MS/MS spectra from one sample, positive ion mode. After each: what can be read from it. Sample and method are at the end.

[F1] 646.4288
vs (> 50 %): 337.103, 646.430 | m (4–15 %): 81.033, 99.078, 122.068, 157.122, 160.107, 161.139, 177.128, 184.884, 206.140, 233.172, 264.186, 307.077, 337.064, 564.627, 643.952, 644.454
By mass alone: 161.139 C6H17N4O+, 157.122 C9H17O2+. No confident formula. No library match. Elutes at 519 s.

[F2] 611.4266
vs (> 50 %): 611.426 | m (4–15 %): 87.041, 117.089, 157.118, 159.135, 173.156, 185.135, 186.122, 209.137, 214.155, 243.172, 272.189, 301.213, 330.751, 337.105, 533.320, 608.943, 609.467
Tentative composition C36H60NaO6+. This scan alone may not settle the call. Elutes at 519 s.

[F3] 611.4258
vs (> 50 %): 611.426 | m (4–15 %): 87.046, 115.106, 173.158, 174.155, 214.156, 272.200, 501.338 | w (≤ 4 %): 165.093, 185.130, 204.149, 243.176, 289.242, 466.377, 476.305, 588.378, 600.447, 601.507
Tentative composition C36H60NaO6+. This scan alone may not settle the call. Elutes at 520 s.

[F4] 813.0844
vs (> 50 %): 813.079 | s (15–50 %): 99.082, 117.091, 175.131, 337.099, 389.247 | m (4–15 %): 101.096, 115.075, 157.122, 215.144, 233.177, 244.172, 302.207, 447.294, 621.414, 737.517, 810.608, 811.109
By mass alone: 117.091 C6H13O2+, 101.096 C6H13O+. No confident formula. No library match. Elutes at 523 s.

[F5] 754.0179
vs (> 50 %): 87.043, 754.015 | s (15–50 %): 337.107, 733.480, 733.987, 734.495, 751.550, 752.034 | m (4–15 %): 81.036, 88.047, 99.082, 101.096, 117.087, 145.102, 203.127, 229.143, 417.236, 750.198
By mass alone: 101.096 C6H13O+, 87.043 C4H7O2+. No confident formula. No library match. Elutes at 523 s.

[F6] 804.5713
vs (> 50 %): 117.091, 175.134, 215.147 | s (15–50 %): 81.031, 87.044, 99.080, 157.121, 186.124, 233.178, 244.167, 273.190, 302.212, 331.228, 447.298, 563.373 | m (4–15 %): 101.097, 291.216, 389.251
By mass alone: 101.097 C6H13O+, 87.044 C4H7O2+. No confident formula. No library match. Elutes at 523 s.

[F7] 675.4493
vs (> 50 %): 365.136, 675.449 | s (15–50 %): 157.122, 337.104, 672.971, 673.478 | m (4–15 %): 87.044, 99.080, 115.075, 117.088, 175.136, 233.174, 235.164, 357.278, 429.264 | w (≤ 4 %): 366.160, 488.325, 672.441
By mass alone: 157.122 C9H17O2+, 87.044 C4H7O2+. No confident formula. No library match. Elutes at 526 s.

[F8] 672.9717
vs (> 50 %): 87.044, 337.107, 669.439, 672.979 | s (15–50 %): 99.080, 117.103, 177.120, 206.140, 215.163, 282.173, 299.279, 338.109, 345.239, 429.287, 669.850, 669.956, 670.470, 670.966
By mass alone: 117.103 C5H13N2O+, 87.044 C4H7O2+. No confident formula. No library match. Elutes at 527 s.

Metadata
Organism: Homo sapiens
Instrument: maXis
Sample: material: feces
Study: Danone fermentation study
